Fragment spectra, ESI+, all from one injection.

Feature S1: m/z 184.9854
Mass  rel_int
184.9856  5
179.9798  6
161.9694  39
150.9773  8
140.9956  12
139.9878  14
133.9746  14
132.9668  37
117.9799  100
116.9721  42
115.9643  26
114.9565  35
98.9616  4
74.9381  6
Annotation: Likely inorganic or metal-containing ion. Estimated probability 0.80. It comes off at 12.5 min.

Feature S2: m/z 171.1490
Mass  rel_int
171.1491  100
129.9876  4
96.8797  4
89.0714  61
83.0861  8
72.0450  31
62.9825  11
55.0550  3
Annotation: [M+H]+ of C9H18N2O, probably 3-Cyclohexyl-1,1-dimethylurea, CN(C)C(=O)NC1CCCCC1. Estimated probability 0.72. It comes off at 12.6 min.
Structure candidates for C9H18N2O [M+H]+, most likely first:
  3-Cyclohexyl-1,1-dimethylurea, CN(C)C(=O)NC1CCCCC1, p=0.72
  other, p=0.28
Fragment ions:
  55.0550 C4H7+
  72.0450 C3H6NO+ (C6H13N lost)
  83.0861 C6H11+ (piece *C1CCCCC1)
  89.0714 C3H9N2O+ (C6H10 lost)
  171.1491 precursor

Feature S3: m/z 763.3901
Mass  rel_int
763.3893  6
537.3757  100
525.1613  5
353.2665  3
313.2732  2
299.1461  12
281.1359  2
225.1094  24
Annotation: A weak lead: SQDG 26:1;O2, C35H64O14S, [M+Na]+. Estimated probability 0.51. It comes off at 12.6 min.
Fragment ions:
  225.1094 C10H18NaO4+
  525.1613 C19H34NaO13S+
  763.3893 precursor

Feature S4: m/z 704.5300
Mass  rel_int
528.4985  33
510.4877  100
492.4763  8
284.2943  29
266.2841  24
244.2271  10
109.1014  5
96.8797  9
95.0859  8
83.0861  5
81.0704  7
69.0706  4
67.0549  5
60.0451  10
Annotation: Tentatively Alpha-Galactouronosylceramide II, CCCCCCCCCCCCCCCC(O)C(COC1OC(C(=O)O)C(O)C(O)C1O)NC(=O)C(O)CCCCCCCCCCCC or a related isomer (C38H73NO10, [M+H]+). Likely class: Sphingolipids. Estimated probability 0.70. It comes off at 12.6 min.
Structure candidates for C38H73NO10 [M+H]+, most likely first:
  Alpha-Galactouronosylceramide II, CCCCCCCCCCCCCCCC(O)C(COC1OC(C(=O)O)C(O)C(O)C1O)NC(=O)C(O)CCCCCCCCCCCC, p=0.70
  other, p=0.30
Fragment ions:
  60.0451 C2H6NO+
  67.0549 C5H7+
  69.0706 C5H9+
  81.0704 C6H9+
  83.0861 C6H11+
  95.0859 C7H11+
  109.1014 C8H13+
  244.2271 C14H30NO2+
  266.2841 C18H36N+
  510.4877 C32H64NO3+
  528.4985 C32H66NO4+

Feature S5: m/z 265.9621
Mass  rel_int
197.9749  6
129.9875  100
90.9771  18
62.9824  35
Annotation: Likely inorganic or metal-containing ion. Estimated probability 0.80. It comes off at 12.8 min.

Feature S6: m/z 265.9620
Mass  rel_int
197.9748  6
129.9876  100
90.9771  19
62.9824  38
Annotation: Likely inorganic or metal-containing ion. Estimated probability 0.80. It comes off at 12.5 min.

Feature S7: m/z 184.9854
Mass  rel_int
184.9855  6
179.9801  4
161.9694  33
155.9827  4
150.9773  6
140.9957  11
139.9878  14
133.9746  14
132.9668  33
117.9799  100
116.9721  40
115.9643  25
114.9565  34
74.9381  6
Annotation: Likely inorganic or metal-containing ion. Estimated probability 0.80. It comes off at 12.7 min.

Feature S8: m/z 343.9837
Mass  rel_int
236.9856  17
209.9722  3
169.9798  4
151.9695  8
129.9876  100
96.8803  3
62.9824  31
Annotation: Likely inorganic or metal-containing ion. Estimated probability 0.80. It comes off at 12.5 min.

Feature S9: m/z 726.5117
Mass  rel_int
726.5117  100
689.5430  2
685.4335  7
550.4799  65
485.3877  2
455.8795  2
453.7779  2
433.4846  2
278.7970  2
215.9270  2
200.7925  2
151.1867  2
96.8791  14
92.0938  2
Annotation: Composition C38H73NNaO10+; not identified further. This ion alone may not settle the call. It comes off at 12.9 min.

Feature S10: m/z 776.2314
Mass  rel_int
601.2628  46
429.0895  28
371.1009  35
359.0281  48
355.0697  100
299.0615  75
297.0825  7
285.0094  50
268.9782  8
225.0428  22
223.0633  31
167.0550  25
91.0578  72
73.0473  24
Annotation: Likely siloxane background ion. Estimated probability 0.95. It comes off at 12.7 min.

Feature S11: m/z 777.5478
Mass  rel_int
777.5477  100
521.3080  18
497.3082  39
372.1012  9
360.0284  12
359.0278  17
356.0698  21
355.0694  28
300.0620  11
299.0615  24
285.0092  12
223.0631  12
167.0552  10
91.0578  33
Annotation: Likely siloxane background ion. Estimated probability 0.95. It comes off at 12.6 min.

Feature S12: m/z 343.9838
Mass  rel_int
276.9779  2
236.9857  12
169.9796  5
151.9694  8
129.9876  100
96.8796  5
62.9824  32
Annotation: Likely inorganic or metal-containing ion. Estimated probability 0.80. It comes off at 12.9 min.

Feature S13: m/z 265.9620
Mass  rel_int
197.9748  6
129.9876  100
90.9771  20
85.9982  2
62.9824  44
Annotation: Likely inorganic or metal-containing ion. Estimated probability 0.80. It comes off at 12.6 min.

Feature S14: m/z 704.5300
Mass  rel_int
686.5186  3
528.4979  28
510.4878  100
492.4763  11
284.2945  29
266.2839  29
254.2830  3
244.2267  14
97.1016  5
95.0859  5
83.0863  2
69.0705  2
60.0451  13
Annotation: Tentatively Alpha-Galactouronosylceramide II, CCCCCCCCCCCCCCCC(O)C(COC1OC(C(=O)O)C(O)C(O)C1O)NC(=O)C(O)CCCCCCCCCCCC or a related isomer (C38H73NO10, [M+H]+). Likely class: Sphingolipids. Estimated probability 0.70. It comes off at 12.7 min.
Structure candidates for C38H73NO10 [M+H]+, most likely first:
  Alpha-Galactouronosylceramide II, CCCCCCCCCCCCCCCC(O)C(COC1OC(C(=O)O)C(O)C(O)C1O)NC(=O)C(O)CCCCCCCCCCCC, p=0.70
  other, p=0.30
Fragment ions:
  60.0451 C2H6NO+
  95.0859 C7H11+
  97.1016 C7H13+
  244.2267 C14H30NO2+
  266.2839 C18H36N+
  284.2945 C18H38NO+
  510.4878 C32H64NO3+

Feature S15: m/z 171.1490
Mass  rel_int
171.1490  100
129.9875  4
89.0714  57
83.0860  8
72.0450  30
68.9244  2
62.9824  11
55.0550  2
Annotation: [M+H]+ of C9H18N2O, probably 3-Cyclohexyl-1,1-dimethylurea, CN(C)C(=O)NC1CCCCC1. Estimated probability 0.72. It comes off at 12.8 min.
Structure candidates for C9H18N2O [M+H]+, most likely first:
  3-Cyclohexyl-1,1-dimethylurea, CN(C)C(=O)NC1CCCCC1, p=0.72
  other, p=0.28
Fragment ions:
  72.0450 C3H6NO+ (C6H13N lost)
  83.0860 C6H11+ (piece *C1CCCCC1)
  89.0714 C3H9N2O+ (C6H10 lost)
  171.1490 precursor

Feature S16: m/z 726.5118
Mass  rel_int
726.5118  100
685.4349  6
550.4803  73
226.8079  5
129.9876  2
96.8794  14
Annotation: Tentatively Alpha-Galactouronosylceramide II, CCCCCCCCCCCCCCCC(O)C(COC1OC(C(=O)O)C(O)C(O)C1O)NC(=O)C(O)CCCCCCCCCCCC or a related isomer (C38H73NO10, [M+Na]+). Likely class: Sphingolipids. This ion alone may not settle the call. Estimated probability 0.64. It comes off at 12.7 min.
Fragment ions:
  550.4803 C32H65NNaO4+
  726.5118 precursor

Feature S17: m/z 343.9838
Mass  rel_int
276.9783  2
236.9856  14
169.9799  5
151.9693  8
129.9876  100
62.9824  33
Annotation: Likely inorganic or metal-containing ion. Estimated probability 0.80. It comes off at 12.6 min.

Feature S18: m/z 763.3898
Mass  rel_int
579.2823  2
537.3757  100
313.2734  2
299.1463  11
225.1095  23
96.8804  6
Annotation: A weak lead: SQDG 26:1;O2, C35H64O14S, [M+Na]+. Estimated probability 0.51. It comes off at 12.9 min.
Fragment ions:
  225.1095 C10H18NaO4+

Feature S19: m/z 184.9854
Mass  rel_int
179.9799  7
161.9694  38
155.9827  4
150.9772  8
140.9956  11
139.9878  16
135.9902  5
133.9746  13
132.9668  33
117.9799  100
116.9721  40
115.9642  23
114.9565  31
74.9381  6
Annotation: Likely inorganic or metal-containing ion. Estimated probability 0.80. It comes off at 12.9 min.

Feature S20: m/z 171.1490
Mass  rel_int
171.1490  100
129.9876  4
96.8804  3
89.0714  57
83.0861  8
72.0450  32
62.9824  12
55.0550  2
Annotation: [M+H]+ of C9H18N2O, probably 3-Cyclohexyl-1,1-dimethylurea, CN(C)C(=O)NC1CCCCC1. Estimated probability 0.72. It comes off at 12.5 min.
Structure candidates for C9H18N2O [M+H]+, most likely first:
  3-Cyclohexyl-1,1-dimethylurea, CN(C)C(=O)NC1CCCCC1, p=0.72
  other, p=0.28
Fragment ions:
  55.0550 C4H7+
  72.0450 C3H6NO+ (C6H13N lost)
  83.0861 C6H11+ (piece *C1CCCCC1)
  89.0714 C3H9N2O+ (C6H10 lost)
  171.1490 precursor

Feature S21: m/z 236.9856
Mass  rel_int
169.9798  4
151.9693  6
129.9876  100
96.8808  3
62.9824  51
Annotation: Likely inorganic or metal-containing ion. Estimated probability 0.80. It comes off at 12.7 min.

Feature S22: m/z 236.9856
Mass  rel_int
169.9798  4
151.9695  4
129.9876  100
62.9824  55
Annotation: Likely inorganic or metal-containing ion. Estimated probability 0.80. It comes off at 12.5 min.

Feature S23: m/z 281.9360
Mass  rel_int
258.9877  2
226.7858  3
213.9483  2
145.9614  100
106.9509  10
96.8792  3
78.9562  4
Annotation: Likely inorganic or metal-containing ion. Estimated probability 0.80. It comes off at 12.9 min.

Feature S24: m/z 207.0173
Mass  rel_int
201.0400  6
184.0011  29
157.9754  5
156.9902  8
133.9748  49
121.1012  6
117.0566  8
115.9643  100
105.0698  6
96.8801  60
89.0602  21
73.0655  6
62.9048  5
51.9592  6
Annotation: Likely inorganic or metal-containing ion. Estimated probability 0.80. It comes off at 12.7 min.

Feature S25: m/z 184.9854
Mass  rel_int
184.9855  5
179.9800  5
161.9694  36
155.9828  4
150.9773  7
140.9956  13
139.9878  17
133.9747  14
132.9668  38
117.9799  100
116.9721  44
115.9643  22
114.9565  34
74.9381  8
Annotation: Likely inorganic or metal-containing ion. Estimated probability 0.80. It comes off at 12.8 min.

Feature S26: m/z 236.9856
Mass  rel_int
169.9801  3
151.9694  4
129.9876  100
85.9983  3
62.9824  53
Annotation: Likely inorganic or metal-containing ion. Estimated probability 0.80. It comes off at 12.9 min.

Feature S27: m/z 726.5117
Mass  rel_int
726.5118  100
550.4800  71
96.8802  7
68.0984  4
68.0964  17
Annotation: Composition C38H73NNaO10+; not identified further. This ion alone may not settle the call. It comes off at 12.5 min.

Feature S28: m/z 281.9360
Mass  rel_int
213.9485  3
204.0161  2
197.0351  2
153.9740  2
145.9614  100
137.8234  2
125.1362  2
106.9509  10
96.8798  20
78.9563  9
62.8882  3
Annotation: Likely inorganic or metal-containing ion. Estimated probability 0.80. It comes off at 12.5 min.

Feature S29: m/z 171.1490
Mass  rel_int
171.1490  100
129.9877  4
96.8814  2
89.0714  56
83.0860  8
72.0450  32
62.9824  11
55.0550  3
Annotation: [M+H]+ of C9H18N2O, probably 3-Cyclohexyl-1,1-dimethylurea, CN(C)C(=O)NC1CCCCC1. Estimated probability 0.72. It comes off at 12.7 min.
Structure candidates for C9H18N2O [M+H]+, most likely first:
  3-Cyclohexyl-1,1-dimethylurea, CN(C)C(=O)NC1CCCCC1, p=0.72
  other, p=0.28
Fragment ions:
  55.0550 C4H7+
  72.0450 C3H6NO+ (C6H13N lost)
  83.0860 C6H11+ (piece *C1CCCCC1)
  89.0714 C3H9N2O+ (C6H10 lost)
  171.1490 precursor

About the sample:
Source given for the study: environmental samples
MS platform: QExactive+
Study design: Interlaboratory ring trial of non-targeted LC-MS/MS of dissolved organic matter (DOM). Seawater DOM extract was mixed with different amounts of Synechococcus algal extract and spiked with standards, and this data set comes from one laboratory. The design supports comparing sample types with differing algal extract proportions.
Material: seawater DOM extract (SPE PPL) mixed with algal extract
Treatment: marine DOM only
Study: DOM LCMS Interlab Ring Trial - Lab 9
